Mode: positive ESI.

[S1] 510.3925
# top (>50%)
104.110 184.073 [C5H15NO4P+]
# high (15-50%)
125.003 510.394 [C26H57NO6P+ precursor]
# mid (4-15%)
98.988 182.983 437.197 508.366
# low (<4%)
105.116 181.024 437.154
Annotation: A weak lead: LPC O-18:0, C26H56NO6P, [M+H]+. This scan alone may not settle the call. tR 6.7 min.

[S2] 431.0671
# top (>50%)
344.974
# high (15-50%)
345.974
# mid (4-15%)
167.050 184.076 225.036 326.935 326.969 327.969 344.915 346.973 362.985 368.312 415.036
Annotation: Likely inorganic or metal-containing ion. tR 6.9 min.

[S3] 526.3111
# top (>50%)
184.073 [C5H15NO4P+] 341.303 [C21H41O3+]
# mid (4-15%)
98.988 104.110 125.003 155.011 [C3H8O5P+] 173.021 [C3H10O6P+] 185.078 258.112 341.241 342.305 354.309 524.371
# low (<4%)
139.999 300.064 465.236
Annotation: A weak lead: LPS 18:0, C24H48NO9P, [M+H]+. tR 7.0 min.

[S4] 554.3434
# top (>50%)
369.334 [C23H45O3+]
# high (15-50%)
173.024 184.075 370.338
# mid (4-15%)
95.089 98.973 98.984 [H4O4P+] 106.051 [C3H8NO3+] 155.012 382.333 [C23H44NO3+] 383.336 449.296
# low (<4%)
97.094 185.070 260.052 336.331 371.338 424.311 552.384
Annotation: Probably LPS 20:0, C26H52NO9P, as [M+H]+. tR 7.1 min.

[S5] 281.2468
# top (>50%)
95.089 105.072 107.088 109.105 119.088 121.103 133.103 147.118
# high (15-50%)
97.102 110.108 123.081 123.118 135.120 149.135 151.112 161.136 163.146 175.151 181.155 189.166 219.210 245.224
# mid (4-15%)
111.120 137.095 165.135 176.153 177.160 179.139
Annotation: Composition C18H33O2+; not identified further. This scan alone may not settle the call. Some main peaks are unassigned, so the spectrum may be mixed. tR 7.2 min.

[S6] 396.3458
# top (>50%)
132.103 [C6H14NO2+]
# high (15-50%)
121.103 [C9H13+]
# mid (4-15%)
95.084 107.085 [C8H11+] 130.076 133.109 135.117 [C10H15+] 143.075 144.079 149.133 [C11H17+] 160.079 188.071 247.243 [C18H31+] 265.254 [C18H33O+]
# low (<4%)
97.102 109.102 153.127 327.225
Annotation: Ion C24H46NO3+, likely [M+H]+ of C24H45NO3; structure open. tR 7.6 min.

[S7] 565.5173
# top (>50%)
247.241 [C18H31+] 265.250
# high (15-50%)
95.090 107.089 121.102 [C9H13+] 135.119 [C10H15+] 149.134 [C11H17+] 153.128 [C10H17O+] 163.148 [C12H19+] 177.164 [C13H21+] 191.178 [C14H23+] 266.255 562.126
# mid (4-15%)
97.105 109.105 111.079 111.118 [C8H15+] 125.097 [C8H13O+] 125.133 [C9H17+] 126.058 139.110 164.152 167.144 [C11H19O+] 181.156 195.175 [C13H23O+] 199.167 283.260 563.115
Annotation: Composition C36H69O4+; not identified further. Likely class: Fatty Acyls. tR 7.6 min.

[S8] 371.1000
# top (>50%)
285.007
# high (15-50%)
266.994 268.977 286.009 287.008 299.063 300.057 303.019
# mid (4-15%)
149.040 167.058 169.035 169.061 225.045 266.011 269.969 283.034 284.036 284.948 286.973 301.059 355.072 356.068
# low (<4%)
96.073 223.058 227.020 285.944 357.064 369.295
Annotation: Likely siloxane background ion. tR 7.6 min.

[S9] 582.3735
# top (>50%)
397.366 [C25H49O3+]
# high (15-50%)
155.012 398.370
# mid (4-15%)
98.985 [H4O4P+] 104.106 [C5H14NO+] 156.010 167.061 173.021 [C3H10O6P+] 184.072 397.279 399.373 410.366 [C25H48NO3+] 411.370 477.329
# low (<4%)
110.100 111.119 135.005 137.135 168.061 190.024 321.302 396.366 398.303
Annotation: A weak lead: PS O-22:0, C28H56NO9P, [M+H]+. This scan alone may not settle the call. tR 7.9 min.

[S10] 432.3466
# top (>50%)
120.082 [C8H10N+] 166.087 [C9H12NO2+]
# mid (4-15%)
107.048 [C7H7O+] 109.107 121.091 131.052 149.063 166.057 167.093 184.049 184.077 [C12H10NO+] 278.005 388.301
Annotation: [M+H]+ of C27H45NO3; a weak lead is N-Stearoyl phenylalanine, CCCCCCCCCCCCCCCCCC(=O)NC(Cc1ccccc1)C(=O)O or something close to it. Likely class: Carboxylic acids and derivatives. tR 7.9 min.
Structure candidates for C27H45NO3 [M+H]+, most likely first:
N-Stearoyl phenylalanine, CCCCCCCCCCCCCCCCCC(=O)NC(Cc1ccccc1)C(=O)O, p=52%
none of these, p=48%

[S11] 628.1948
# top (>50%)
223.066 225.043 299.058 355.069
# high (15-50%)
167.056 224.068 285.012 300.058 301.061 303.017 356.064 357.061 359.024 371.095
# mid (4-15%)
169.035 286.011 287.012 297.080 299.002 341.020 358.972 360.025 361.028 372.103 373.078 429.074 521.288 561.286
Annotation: Likely siloxane background ion. tR 8.1 min.

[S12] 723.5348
# top (>50%)
540.469
# high (15-50%)
146.988 184.074 361.270 413.259 541.467 664.470 [C36H68NNaO6P+ (C3H9N lost)] 665.457 723.536 [C39H77N2NaO6P+ precursor]
# mid (4-15%)
147.994 164.995 175.123 [C11H15N2+] 204.186 266.282 279.267 311.132 323.703 362.272 364.255 379.964 393.299 503.462 542.484 543.504 544.490 666.440 666.484 [C36H70NNaO6P+ (C3H7N lost)] 721.489
Annotation: Ion C39H77N2NaO6P+, likely [M+Na]+ of C39H77N2O6P; structure open. This scan alone may not settle the call. tR 8.2 min.

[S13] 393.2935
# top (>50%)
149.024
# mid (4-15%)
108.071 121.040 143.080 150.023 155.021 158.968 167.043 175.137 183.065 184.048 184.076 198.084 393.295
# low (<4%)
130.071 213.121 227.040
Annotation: Tentative composition C22H42NaO4+. This scan alone may not settle the call. tR 8.2 min.

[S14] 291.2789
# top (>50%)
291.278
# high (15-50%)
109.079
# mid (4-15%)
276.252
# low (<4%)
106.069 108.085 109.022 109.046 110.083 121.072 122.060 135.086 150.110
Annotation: Tentative composition C19H35N2+. This scan alone may not settle the call. tR 8.2 min.

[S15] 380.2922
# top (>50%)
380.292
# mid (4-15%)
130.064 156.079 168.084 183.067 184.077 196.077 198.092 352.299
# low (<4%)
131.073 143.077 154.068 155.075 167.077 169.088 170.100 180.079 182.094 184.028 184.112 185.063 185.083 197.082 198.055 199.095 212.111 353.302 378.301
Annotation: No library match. Ranked ion formulas (unconfirmed): C19H43NO4P+ (70% of fragment height). Top candidate: [M+H]+ of C19H42NO4P. Under C19H43NO4P+: main product ions: 352.299 C18H43NO3P+, 182.094 C6H17NO3P+, 180.079 C6H15NO3P+, 156.079 C4H15NO3P+. Mass differences fit CO to 352.299. tR 8.3 min.

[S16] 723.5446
# top (>50%)
184.074
# mid (4-15%)
146.981 185.077 540.476 541.475 664.468 [C36H68NNaO6P+ (C3H9N lost)] 666.474 723.538 [C39H77N2NaO6P+ precursor]
# low (<4%)
125.001 184.028 361.272 665.458
Annotation: Tentative composition C39H77N2NaO6P+. tR 8.3 min.

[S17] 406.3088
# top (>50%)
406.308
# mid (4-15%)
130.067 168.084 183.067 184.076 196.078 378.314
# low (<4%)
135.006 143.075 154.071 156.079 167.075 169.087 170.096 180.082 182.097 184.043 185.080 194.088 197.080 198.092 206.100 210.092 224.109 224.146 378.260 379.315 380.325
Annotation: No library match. Ranked ion formulas (unconfirmed): C21H45NO4P+ (65% of fragment height). Top candidate: [M+H]+ of C21H44NO4P. Under C21H45NO4P+: assigned ions: 378.314 C20H45NO3P+, 156.079 C4H15NO3P+. Mass differences fit CO to 378.314. tR 8.3 min.

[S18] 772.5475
# top (>50%)
184.075 361.271
# mid (4-15%)
95.092 121.102 [C9H13+] 129.060 131.083 135.111 147.121 163.998 184.890 194.141 201.152 203.157 203.182 215.159 226.948 269.234 286.959 361.204 [C21H29O5+] 362.283 363.228 385.305 528.448 528.480 [C35H62NO2+] 529.471 639.480 653.413 669.924
Annotation: A weak lead: PC 34:3;O, C42H78NO9P, [M+H]+. tR 8.5 min.

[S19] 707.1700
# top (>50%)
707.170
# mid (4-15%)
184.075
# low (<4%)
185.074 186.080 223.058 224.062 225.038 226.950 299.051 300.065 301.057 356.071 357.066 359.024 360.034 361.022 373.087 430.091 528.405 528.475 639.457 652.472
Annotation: Likely siloxane background ion. This scan alone may not settle the call. tR 8.5 min.

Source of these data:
Source given for the study: animalia
Acquired on: maXis
Preparation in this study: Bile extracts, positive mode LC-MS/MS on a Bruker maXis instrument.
Method: positive mode LC-MS/MS, maXis
Material: bile
Dataset: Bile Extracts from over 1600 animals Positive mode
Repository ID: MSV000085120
